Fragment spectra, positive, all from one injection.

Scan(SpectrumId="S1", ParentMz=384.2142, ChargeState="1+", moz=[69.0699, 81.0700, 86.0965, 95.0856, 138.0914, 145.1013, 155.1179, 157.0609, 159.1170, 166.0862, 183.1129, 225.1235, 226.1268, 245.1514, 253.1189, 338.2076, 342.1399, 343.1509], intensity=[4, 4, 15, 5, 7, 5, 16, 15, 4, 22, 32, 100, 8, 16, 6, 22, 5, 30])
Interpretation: Small ions: 157.0609 C6H9N2O3+, 155.1179 C8H15N2O+, 138.0914 C8H12NO+, 95.0856 C7H11+, 86.0965 C5H12N+. No formula scored well. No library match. It comes off at 4.2 min.

Scan(SpectrumId="S2", ParentMz=395.2419, ChargeState="1+", moz=[67.0544, 95.0492, 109.1013, 111.0441, 129.0547, 139.0391, 145.1012, 147.1169, 187.1482, 283.0613, 317.1382, 335.1490, 354.1674, 355.1147, 355.1516, 359.2235, 377.2349, 395.2439], intensity=[18, 85, 17, 18, 19, 14, 16, 13, 14, 39, 26, 28, 24, 19, 100, 17, 16, 37], assignment=["C5H7+", "C6H7O+", "C8H13+", "C6H7O2+", "C6H9O3+", "C7H7O3+", "C11H13+", "C11H15+", "C14H19+", "", "", "", "", "", "", "", "", "precursor"])
Interpretation: Likely formula C22H34O6 ([M+H]+, ion C22H35O6+). A better scan would help confirm this. Estimated probability 0.82. It comes off at 4.2 min.
Structure candidates for C22H34O6 [M+H]+, most likely first: 0.17 Guignardone W, COC1CC(O)C2=C(CC3C(C(C)=CCC(O)C(C)(C)O)CCC3(C)O2)C1=O | 0.83 other

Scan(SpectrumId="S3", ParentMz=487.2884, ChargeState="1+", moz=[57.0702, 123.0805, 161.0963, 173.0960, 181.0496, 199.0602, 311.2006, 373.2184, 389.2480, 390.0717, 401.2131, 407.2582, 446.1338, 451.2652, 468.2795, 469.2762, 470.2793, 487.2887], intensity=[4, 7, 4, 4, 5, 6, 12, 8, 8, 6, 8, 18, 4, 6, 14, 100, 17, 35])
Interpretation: Small ions: 123.0805 C8H11O+. Tentative formulas, best first: C29H43O4S+ (score 0.11, explains 64%). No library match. It comes off at 4.2 min.

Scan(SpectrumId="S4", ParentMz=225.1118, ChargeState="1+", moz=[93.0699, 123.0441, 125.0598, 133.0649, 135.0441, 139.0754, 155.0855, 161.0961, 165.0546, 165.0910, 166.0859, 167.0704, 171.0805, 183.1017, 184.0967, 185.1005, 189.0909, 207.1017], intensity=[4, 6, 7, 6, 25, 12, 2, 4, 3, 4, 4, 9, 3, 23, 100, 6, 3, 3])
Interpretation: Likely formula C12H16O4 ([M+H]+, ion C12H17O4+). It comes off at 4.2 min.

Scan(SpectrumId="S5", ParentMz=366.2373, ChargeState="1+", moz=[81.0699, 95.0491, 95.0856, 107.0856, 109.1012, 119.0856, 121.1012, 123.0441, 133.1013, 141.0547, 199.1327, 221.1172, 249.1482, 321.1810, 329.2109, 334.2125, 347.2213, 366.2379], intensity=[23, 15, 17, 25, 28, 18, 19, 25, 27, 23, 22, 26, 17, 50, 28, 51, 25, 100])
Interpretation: Small ions: 141.0547 C7H9O3+, 133.1013 C10H13+, 123.0441 C7H7O2+, 121.1012 C9H13+, 119.0856 C9H11+, 109.1012 C8H13+, 107.0856 C8H11+, 95.0856 C7H11+, 95.0491 C6H7O+, 81.0699 C6H9+. No formula scored well. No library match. It comes off at 4.2 min.

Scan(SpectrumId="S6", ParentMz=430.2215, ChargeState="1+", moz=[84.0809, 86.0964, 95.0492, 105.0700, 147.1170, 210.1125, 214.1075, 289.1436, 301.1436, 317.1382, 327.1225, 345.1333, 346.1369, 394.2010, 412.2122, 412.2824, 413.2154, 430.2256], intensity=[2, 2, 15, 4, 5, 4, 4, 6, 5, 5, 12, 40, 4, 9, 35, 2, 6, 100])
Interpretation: Neutral losses: H2O to 412.2122, 2 H2O to 394.2010. Tentative formulas, best first: C24H32NO6+ (score 0.89, explains 88%). Top candidate: [M+H]+ of C24H31NO6. Under C24H32NO6+: assigned ions: 412.2122 C24H30NO5+, 394.2010 C24H28NO4+, 345.1333 C19H21O6+, 327.1225 C19H19O5+, 317.1382 C18H21O5+, 301.1436 C18H21O4+, 289.1436 C17H21O4+, 214.1075 C10H16NO4+, 210.1125 C11H16NO3+, 147.1170 C11H15+, 105.0700 C8H9+, 95.0492 C6H7O+, 86.0964 C5H12N+, 84.0809 C5H10N+. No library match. It comes off at 4.2 min.

Scan(SpectrumId="S7", ParentMz=435.1991, ChargeState="1+", moz=[58.0654, 86.0965, 95.0492, 270.1342, 273.1461, 357.1672, 375.1769, 378.0511, 379.0542, 385.1615, 399.1776, 403.1725, 403.2114, 404.1700, 416.2115, 417.1863, 418.1881, 435.1988], intensity=[4, 5, 8, 7, 5, 9, 8, 6, 6, 11, 14, 53, 14, 7, 7, 45, 7, 100], assignment=["", "", "C6H7O+", "", "C15H22NaO3+", "C19H26NaO5+", "C19H28NaO6+", "", "", "", "", "C20H28NaO7+", "", "", "", "", "", "precursor"])
Interpretation: Likely formula C21H32O8 ([M+Na]+, ion C21H32NaO8+). Estimated probability 0.80. It comes off at 4.3 min.

Scan(SpectrumId="S8", ParentMz=543.0928, ChargeState="1+", moz=[191.0703, 325.0344, 453.0978, 465.0601, 469.0919, 470.0954, 481.0944, 482.0616, 497.0869, 498.0905, 499.1041, 507.0709, 510.0582, 515.0970, 525.0817, 526.0851, 528.0687, 543.0924], intensity=[11, 20, 20, 8, 78, 13, 14, 27, 100, 19, 11, 22, 14, 11, 94, 18, 10, 88], assignment=["", "C17H9O7+", "C27H17O7+", "", "C27H17O8+", "", "", "", "C28H17O9+", "", "C28H19O9+", "C29H15O9+", "", "C28H19O10+", "C29H17O10+", "", "", "precursor"])
Interpretation: Likely formula C29H18O11 ([M+H]+, ion C29H19O11+). Estimated probability 0.87. It comes off at 4.3 min.

Scan(SpectrumId="S9", ParentMz=391.1731, ChargeState="1+", moz=[57.0702, 71.0856, 85.0648, 87.0441, 133.1012, 149.0234, 167.0340, 206.0813, 224.0918, 225.0757, 275.0373, 336.0042, 344.2219, 345.2032, 359.1465, 360.1497, 372.2163, 391.1710], intensity=[7, 9, 6, 8, 5, 56, 7, 9, 6, 10, 8, 6, 6, 5, 100, 12, 12, 96], assignment=["C4H9+", "C5H11+", "C5H9O+", "C4H7O2+", "C10H13+", "C8H5O3+", "C8H7O4+", "", "", "C11H13O5+", "", "", "", "", "C18H24NaO6+", "", "", "precursor"])
Interpretation: Likely formula C19H28O7 ([M+Na]+, ion C19H28NaO7+). A better scan would help confirm this. Estimated probability 0.92. It comes off at 4.3 min.

Scan(SpectrumId="S10", ParentMz=501.2233, ChargeState="1+", moz=[100.0758, 105.0700, 133.1014, 147.1169, 225.0847, 226.0880, 263.1031, 291.0980, 307.0928, 338.1700, 339.1718, 437.2072, 455.2176, 465.2019, 466.2057, 483.2118, 484.2168, 501.2230], intensity=[20, 15, 14, 36, 25, 14, 16, 16, 18, 45, 71, 87, 31, 100, 14, 84, 14, 29], assignment=["C5H10NO+", "C8H9+", "C10H13+", "C11H15+", "", "", "C13H15N2O4+", "C14H15N2O5+", "C14H15N2O6+", "", "", "C25H29N2O5+", "C25H31N2O6+", "C26H29N2O6+", "", "C26H31N2O7+", "", "precursor"])
Interpretation: Likely formula C26H32N2O8 ([M+H]+, ion C26H33N2O8+). Estimated probability 0.84. It comes off at 4.3 min.

Scan(SpectrumId="S11", ParentMz=401.2183, ChargeState="1+", moz=[86.0965, 101.0710, 132.0808, 143.0816, 157.1336, 185.1287, 188.0709, 189.1023, 190.1059, 217.0972, 218.1006, 224.1392, 260.1393, 288.1344, 289.1376, 312.1709, 330.1816, 373.2232], intensity=[32, 3, 8, 2, 9, 3, 3, 32, 2, 100, 8, 5, 3, 55, 5, 3, 2, 3], assignment=["C5H12N+", "", "C9H10N+", "", "C8H17N2O+", "", "", "C11H13N2O+", "", "C12H13N2O2+", "", "C11H18N3O2+", "", "C15H18N3O3+", "", "", "", ""])
Interpretation: Tentatively CC(C)CC1NC(=O)C(C)NC(=O)CNC(=O)C(=Cc2ccccc2)N(C)C1=O or a related isomer (C21H28N4O4, [M+H]+). Likely class: Carboxylic acids and derivatives. Estimated probability 0.51. It comes off at 4.3 min.
Structure candidates for C21H28N4O4 [M+H]+, most likely first: 0.22 CC(C)CC1NC(=O)C(C)NC(=O)CNC(=O)C(=Cc2ccccc2)N(C)C1=O | 0.03 CCC(C)C1NC(=O)C(C)NC(=O)CNC(=O)C(=Cc2ccccc2)N(C)C1=O (in silico) | 0.75 other

Scan(SpectrumId="S12", ParentMz=408.2380, ChargeState="1+", moz=[67.0544, 95.0492, 107.0856, 155.0341, 165.0547, 191.0704, 191.1066, 235.0965, 271.1329, 285.1485, 303.1591, 304.1624], intensity=[4, 42, 3, 2, 5, 20, 7, 9, 2, 4, 100, 13], assignment=["C5H7+", "C6H7O+", "", "", "C9H9O3+", "C11H11O3+", "C12H15O2+", "C13H15O4+", "", "", "C18H23O4+", ""])
Interpretation: Tentative composition C22H34NO6+. Estimated probability 0.78. It comes off at 4.3 min.

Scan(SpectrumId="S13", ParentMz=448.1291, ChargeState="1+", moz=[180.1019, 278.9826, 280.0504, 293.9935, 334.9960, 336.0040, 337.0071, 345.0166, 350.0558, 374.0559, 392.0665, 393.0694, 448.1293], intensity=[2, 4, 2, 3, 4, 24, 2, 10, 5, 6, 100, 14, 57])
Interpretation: Reads as metal adduct ion. Estimated probability 0.50. It comes off at 4.3 min.

Scan(SpectrumId="S14", ParentMz=499.2527, ChargeState="1+", moz=[140.0319, 207.0742, 225.0847, 338.1687, 339.1717, 499.2532], intensity=[12, 16, 34, 100, 9, 29], assignment=["C4H7NNaO3+", "C8H12N2NaO3+", "C8H14N2NaO4+", "C14H25N3NaO5+", "", "precursor"])
Interpretation: Tentative composition C24H36N4NaO6+. Estimated probability 0.54. It comes off at 4.3 min.

Scan(SpectrumId="S15", ParentMz=191.0701, ChargeState="1+", moz=[59.0495, 67.0544, 91.0543, 103.0543, 105.0700, 121.0650, 123.0441, 131.0493, 131.0856, 135.0805, 145.1013, 149.0598, 159.0442, 163.0754, 173.0962, 174.0551, 177.0547, 191.0704], intensity=[4, 3, 6, 18, 6, 3, 4, 10, 4, 16, 3, 14, 6, 16, 5, 35, 5, 100], assignment=["C3H7O+", "C5H7+", "C7H7+", "C8H7+", "C8H9+", "C8H9O+", "C7H7O2+", "C9H7O+", "", "C9H11O+", "", "C9H9O2+", "C10H7O2+", "C10H11O2+", "", "", "C10H9O3+", "precursor"])
Interpretation: The ion is C11H11O3+. Estimated probability 0.99. It comes off at 4.3 min.

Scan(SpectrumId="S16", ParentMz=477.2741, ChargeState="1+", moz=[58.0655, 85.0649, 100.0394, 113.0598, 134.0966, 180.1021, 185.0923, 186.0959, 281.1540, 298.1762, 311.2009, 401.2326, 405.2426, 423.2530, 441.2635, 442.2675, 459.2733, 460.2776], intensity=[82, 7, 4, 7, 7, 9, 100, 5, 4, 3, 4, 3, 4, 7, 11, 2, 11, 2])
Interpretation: Small ions: 134.0966 C9H12N+, 113.0598 C6H9O2+, 85.0649 C5H9O+, 58.0655 C3H8N+. Tentative formulas, best first: C29H37N2O4+ (score 0.09, explains 74%). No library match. It comes off at 4.3 min.

Scan(SpectrumId="S17", ParentMz=415.2322, ChargeState="1+", moz=[58.0654, 156.1020, 168.1020, 171.1493, 189.1026, 199.1445, 210.1128, 217.0975, 231.1379, 238.1550, 256.1808, 261.1464, 302.1499, 312.1706, 330.1810, 354.2062, 398.2354, 415.2324], intensity=[100, 44, 28, 25, 15, 20, 14, 17, 14, 21, 21, 25, 19, 58, 14, 31, 27, 78], assignment=["C3H8N+", "C8H14NO2+", "C9H14NO2+", "C9H19N2O+", "C11H13N2O+", "C10H19N2O2+", "C11H16NO3+", "C12H13N2O2+", "C15H19O2+", "C12H20N3O2+", "C16H22N3+", "C14H19N3O2+•", "C16H20N3O3+", "C18H22N3O2+", "C18H24N3O3+", "", "", "precursor"])
Interpretation: Likely Tentoxin, CC(C)CC1NC(=O)C(C)N(C)C(=O)CNC(=O)C(=Cc2ccccc2)N(C)C1=O or a close isomer (C22H30N4O4, [M+H]+). Likely class: Carboxylic acids and derivatives. Estimated probability 0.77. It comes off at 4.3 min.
Structure candidates for C22H30N4O4 [M+H]+, most likely first: 0.77 Tentoxin, CC(C)CC1NC(=O)C(C)N(C)C(=O)CNC(=O)C(=Cc2ccccc2)N(C)C1=O | 0.05 CC(C)CC1NC(=O)C(=Cc2ccccc2)N(C)C(=O)CNC(=O)C(C)N(C)C1=O | 0.18 other

Scan(SpectrumId="S18", ParentMz=307.1904, ChargeState="1+", moz=[57.0338, 83.0491, 101.0598, 105.0699, 109.0649, 125.0234, 131.0856, 135.0804, 145.1012, 147.1169, 153.0910, 173.1326, 187.1118, 229.1588, 234.1206, 265.1704, 289.1429, 289.1796], intensity=[9, 15, 100, 14, 10, 10, 9, 11, 17, 11, 18, 10, 11, 10, 12, 18, 12, 13], assignment=["C3H5O+", "C5H7O+", "C5H9O2+", "C8H9+", "C7H9O+", "C6H5O3+", "C10H11+", "C9H11O+", "C11H13+", "C11H15+", "C9H13O2+", "C13H17+", "C13H15O+", "C16H21O+", "", "", "", "C18H25O3+"])
Interpretation: Likely formula C18H26O4 ([M+H]+, ion C18H27O4+). Estimated probability 0.82. It comes off at 4.3 min.

Scan(SpectrumId="S19", ParentMz=355.1151, ChargeState="1+", moz=[111.0441, 112.0474, 129.0547, 145.1011, 163.1120, 201.0888, 203.0710, 243.0621, 244.0707, 245.0742, 279.0992, 294.1781, 295.1899, 311.1254, 312.1287, 355.1151], intensity=[3, 1, 1, 1, 1, 1, 1, 1, 8, 1, 1, 1, 1, 16, 1, 100], assignment=["C6H7O2+", "", "C6H9O3+", "", "C11H15O+", "C11H14NaO2+", "C12H11O3+", "C12H12NaO4+", "C12H13NaO4+•", "", "C16H16NaO3+", "", "", "C17H20NaO4+", "", "precursor"])
Interpretation: Likely formula C18H20O6 ([M+Na]+, ion C18H20NaO6+). Estimated probability 0.72. It comes off at 4.4 min.

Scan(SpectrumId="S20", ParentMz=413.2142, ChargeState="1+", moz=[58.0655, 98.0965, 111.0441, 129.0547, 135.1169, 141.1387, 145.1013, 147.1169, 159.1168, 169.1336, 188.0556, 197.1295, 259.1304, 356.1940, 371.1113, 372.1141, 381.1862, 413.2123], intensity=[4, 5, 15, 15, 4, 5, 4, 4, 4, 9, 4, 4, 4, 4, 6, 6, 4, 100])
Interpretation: Small ions: 169.1336 C9H17N2O+, 159.1168 C12H15+, 147.1169 C11H15+, 145.1013 C11H13+, 141.1387 C8H17N2+, 135.1169 C10H15+, 129.0547 C6H9O3+, 111.0441 C6H7O2+, 98.0965 C6H12N+, 58.0655 C3H8N+. No formula scored well. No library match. It comes off at 4.4 min.

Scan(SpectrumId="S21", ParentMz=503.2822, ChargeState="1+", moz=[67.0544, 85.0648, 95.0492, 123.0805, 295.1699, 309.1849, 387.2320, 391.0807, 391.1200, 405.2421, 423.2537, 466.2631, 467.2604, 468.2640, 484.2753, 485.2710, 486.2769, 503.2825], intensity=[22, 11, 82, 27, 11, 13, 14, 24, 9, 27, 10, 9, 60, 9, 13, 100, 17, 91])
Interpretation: Neutral losses: H2O to 485.2710, 2 H2O to 467.2604. Small ions: 123.0805 C8H11O+, 95.0492 C6H7O+, 85.0648 C5H9O+, 67.0544 C5H7+. Tentative formulas, best first: C29H43O5S+ (score 0.42, explains 76%). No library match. It comes off at 4.4 min.

Scan(SpectrumId="S22", ParentMz=375.2279, ChargeState="1+", moz=[182.0450, 210.0761, 304.1907, 314.1747, 315.1554, 332.1857, 333.1890, 375.2276], intensity=[1, 1, 1, 1, 1, 17, 2, 100], assignment=["C8H8NO4+", "", "C18H26NO3+", "C19H24NO3+", "", "C19H26NO4+", "", "precursor"])
Interpretation: Tentative composition C21H31N2O4+. Another ion of the same compound would help confirm this. Estimated probability 0.62. It comes off at 4.4 min.

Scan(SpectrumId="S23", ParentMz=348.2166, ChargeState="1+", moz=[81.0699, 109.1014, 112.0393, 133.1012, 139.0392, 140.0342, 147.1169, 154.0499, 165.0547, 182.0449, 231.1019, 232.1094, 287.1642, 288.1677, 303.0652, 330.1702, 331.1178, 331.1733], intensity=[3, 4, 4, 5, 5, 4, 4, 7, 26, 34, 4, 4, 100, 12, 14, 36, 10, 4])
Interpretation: Small ions: 154.0499 C7H8NO3+, 133.1012 C10H13+. No formula scored well. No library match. It comes off at 4.4 min.

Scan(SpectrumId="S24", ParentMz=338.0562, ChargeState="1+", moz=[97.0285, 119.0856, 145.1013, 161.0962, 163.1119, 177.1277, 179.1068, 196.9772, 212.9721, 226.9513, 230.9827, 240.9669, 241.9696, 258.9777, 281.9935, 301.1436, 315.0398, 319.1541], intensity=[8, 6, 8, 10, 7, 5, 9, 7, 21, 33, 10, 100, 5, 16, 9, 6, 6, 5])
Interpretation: Reads as inorganic or metal-containing ion. A better scan would help confirm this. Estimated probability 0.78. It comes off at 4.4 min.

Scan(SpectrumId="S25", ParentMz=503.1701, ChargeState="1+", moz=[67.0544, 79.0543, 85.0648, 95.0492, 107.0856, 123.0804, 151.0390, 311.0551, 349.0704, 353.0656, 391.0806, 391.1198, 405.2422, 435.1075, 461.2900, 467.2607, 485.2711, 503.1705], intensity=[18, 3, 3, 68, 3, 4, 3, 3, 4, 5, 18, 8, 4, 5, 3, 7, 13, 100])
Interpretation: Small ions: 123.0804 C8H11O+, 107.0856 C8H11+, 95.0492 C6H7O+, 67.0544 C5H7+. Tentative formulas, best first: C29H27O8+ (score 0.49, explains 73%). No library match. It comes off at 4.4 min.

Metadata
Source: Alternaria
Mass spectrometer: Q Exactive
Method: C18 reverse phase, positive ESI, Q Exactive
Time: 3 weeks
Material: fungal culture extract
Extract: ethyl acetate
Project: Chemical and Genetic Fungal Diversity
